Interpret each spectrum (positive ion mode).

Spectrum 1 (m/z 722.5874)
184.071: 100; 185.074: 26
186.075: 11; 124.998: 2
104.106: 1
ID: Tentative composition C40H83NO7P+. The selected precursor is its M+2 isotope peak. Retention time: 59.7 min.

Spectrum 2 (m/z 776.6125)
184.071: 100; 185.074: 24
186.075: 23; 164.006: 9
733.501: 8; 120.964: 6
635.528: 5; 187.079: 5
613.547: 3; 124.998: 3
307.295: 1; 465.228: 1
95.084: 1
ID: Tentative composition C43H87NO8P+. This scan alone may not settle the call. Retention time: 59.7 min.

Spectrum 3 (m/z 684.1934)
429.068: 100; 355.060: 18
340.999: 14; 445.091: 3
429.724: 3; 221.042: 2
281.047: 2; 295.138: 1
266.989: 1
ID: Likely siloxane background ion. This scan alone may not settle the call. Retention time: 61.4 min.

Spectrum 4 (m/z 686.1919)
431.148: 100 C26H23O6+; 430.152: 57 C22H24NO8+
429.132: 40 C26H21O6+; 432.168: 36
357.118: 20 C16H21O9+; 669.635: 18
343.105: 17 C18H17NO6+•; 355.102: 15 C16H19O9+
341.148: 12 C16H23NO7+•; 341.957: 9 C7H4NO15+
653.292: 6; 294.302: 5
356.086: 4; 311.269: 4
574.538: 3; 446.267: 3
447.940: 3; 588.516: 3
206.951: 3; 222.085: 2
293.278: 2; 281.018: 2
222.912: 2; 221.084: 2
385.734: 2; 651.569: 2
282.323: 2; 595.873: 2
ID: Tentative composition C29H36NO18+. Retention time: 61.4 min.

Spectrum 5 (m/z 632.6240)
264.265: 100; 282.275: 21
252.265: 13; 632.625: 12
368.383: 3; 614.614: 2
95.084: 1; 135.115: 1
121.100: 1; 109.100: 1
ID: Tentative composition C42H80NO2+. The selected precursor is its M+2 isotope peak. Retention time: 62.5 min.

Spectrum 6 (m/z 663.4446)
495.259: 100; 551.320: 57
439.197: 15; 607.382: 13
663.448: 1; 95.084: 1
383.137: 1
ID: Losses from the precursor: C4H8 to 607.382. Tentative formulas, best first: C38H63O9+ 0.21. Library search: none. Retention time: 63.1 min.

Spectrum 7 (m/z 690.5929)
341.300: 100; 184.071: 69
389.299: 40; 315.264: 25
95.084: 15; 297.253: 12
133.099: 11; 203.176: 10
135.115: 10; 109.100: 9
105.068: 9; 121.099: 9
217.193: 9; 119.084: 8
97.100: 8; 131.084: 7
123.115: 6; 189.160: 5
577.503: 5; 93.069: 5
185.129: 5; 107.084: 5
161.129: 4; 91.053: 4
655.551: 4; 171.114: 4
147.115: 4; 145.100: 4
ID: Likely inorganic or metal-containing ion. This scan alone may not settle the call. Retention time: 63.4 min.

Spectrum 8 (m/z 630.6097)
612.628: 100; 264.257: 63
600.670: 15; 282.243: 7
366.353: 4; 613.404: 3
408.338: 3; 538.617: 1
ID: Likely inorganic or metal-containing ion. This scan alone may not settle the call. Retention time: 63.8 min.

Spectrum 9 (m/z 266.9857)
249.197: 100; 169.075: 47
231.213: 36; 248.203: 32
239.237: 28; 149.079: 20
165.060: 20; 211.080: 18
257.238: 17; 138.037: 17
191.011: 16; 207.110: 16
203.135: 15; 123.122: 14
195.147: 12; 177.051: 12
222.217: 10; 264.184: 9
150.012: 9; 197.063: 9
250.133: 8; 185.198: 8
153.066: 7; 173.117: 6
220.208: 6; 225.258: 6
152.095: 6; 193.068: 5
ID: Likely inorganic or metal-containing ion. This scan alone may not settle the call. Retention time: 64.7 min.

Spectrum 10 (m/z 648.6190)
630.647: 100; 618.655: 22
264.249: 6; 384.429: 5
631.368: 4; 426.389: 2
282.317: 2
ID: Likely inorganic or metal-containing ion. This scan alone may not settle the call. Retention time: 64.9 min.

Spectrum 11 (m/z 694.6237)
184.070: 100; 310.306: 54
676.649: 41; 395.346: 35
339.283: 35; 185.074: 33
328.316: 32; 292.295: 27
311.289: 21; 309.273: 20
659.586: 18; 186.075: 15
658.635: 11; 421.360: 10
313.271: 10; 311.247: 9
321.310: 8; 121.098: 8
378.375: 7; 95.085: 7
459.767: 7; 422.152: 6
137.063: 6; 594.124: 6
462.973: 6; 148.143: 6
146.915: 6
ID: Losses from the precursor: H2O + NH3 to 659.586. Fragments with one fitting formula: 95.085 C7H11+. No confident formula. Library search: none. Retention time: 65.5 min.

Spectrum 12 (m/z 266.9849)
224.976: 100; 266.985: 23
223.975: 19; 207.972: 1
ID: Likely inorganic or metal-containing ion. Retention time: 66.7 min.

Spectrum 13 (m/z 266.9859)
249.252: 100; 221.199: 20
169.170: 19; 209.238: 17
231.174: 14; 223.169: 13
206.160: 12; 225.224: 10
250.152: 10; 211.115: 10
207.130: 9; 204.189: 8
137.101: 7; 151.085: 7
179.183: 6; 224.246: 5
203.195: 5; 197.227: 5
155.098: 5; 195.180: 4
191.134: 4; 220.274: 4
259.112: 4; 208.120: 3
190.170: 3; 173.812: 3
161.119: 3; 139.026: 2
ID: Likely inorganic or metal-containing ion. This scan alone may not settle the call. Retention time: 67.9 min.

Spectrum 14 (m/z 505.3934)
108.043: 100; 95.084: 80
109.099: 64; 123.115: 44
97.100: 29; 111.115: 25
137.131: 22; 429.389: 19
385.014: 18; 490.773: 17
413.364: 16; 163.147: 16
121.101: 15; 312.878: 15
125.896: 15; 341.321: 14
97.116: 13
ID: Fragments with one fitting formula: 163.147 C12H19+, 121.101 C9H13+. No confident formula. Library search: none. Retention time: 68.0 min.

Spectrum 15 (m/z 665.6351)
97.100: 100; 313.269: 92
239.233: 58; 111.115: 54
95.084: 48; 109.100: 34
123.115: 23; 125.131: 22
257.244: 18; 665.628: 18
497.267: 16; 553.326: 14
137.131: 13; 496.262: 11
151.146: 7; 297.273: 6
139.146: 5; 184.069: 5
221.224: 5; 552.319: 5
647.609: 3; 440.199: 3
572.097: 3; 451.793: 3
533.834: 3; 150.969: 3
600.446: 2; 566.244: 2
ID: Likely inorganic or metal-containing ion. This scan alone may not settle the call. Retention time: 68.0 min.

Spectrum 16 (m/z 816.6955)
184.075: 100 C12H10NO+; 798.870: 24
757.504: 19; 693.717: 14
807.271: 12; 775.367: 10
692.763: 9; 339.345: 9
799.892: 9; 537.616: 8
773.590: 7; 496.325: 7
382.373: 7; 504.537: 7
667.752: 6; 495.222: 6
480.424: 6; 265.186: 6
534.458: 5; 606.451: 5
674.927: 5; 675.606: 5 C40H84O5P+
523.597: 5; 340.270: 4
784.889: 4; 521.673: 4
798.008: 4; 559.617: 3
ID: Probably SM 41:2;O2, C46H91N2O6P, as [M+NH4]+. Retention time: 68.6 min.

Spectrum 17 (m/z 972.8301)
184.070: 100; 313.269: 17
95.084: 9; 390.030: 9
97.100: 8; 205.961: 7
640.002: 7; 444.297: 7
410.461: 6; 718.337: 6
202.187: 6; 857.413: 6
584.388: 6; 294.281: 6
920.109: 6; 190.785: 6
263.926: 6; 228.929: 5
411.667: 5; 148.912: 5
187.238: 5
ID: Tentative composition C57H115NO8P+. This scan alone may not settle the call. Retention time: 68.8 min.

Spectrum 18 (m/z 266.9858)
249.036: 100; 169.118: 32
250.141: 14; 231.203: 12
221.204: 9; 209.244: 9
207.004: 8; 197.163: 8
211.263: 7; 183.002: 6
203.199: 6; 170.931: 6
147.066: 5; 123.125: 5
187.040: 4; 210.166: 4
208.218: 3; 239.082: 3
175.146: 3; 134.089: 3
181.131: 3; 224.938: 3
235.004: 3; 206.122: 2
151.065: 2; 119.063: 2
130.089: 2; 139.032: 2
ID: Likely inorganic or metal-containing ion. This scan alone may not settle the call. Retention time: 69.1 min.

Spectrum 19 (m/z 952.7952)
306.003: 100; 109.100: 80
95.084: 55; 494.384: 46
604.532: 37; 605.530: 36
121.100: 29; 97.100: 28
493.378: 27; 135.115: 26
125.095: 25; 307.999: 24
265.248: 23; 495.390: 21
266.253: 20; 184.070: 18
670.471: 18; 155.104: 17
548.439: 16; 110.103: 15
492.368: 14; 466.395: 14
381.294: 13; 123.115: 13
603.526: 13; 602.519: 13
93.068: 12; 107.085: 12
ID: Tentative composition C60H106NO7+. Retention time: 69.5 min.

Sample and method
Species: Homo sapiens
Acquired on: LTQ Orbitrap Velos
Method: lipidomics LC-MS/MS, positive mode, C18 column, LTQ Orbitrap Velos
Time: 36 h
Strain: Calu-3
Treatment: pandemic H1N1 influenza virus (Cal04)
Extract: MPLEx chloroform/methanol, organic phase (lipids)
Material: cultured lung cells, lipid extract
Study: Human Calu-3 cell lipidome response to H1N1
Keywords: omics, lipidomics, H7N9
Accession: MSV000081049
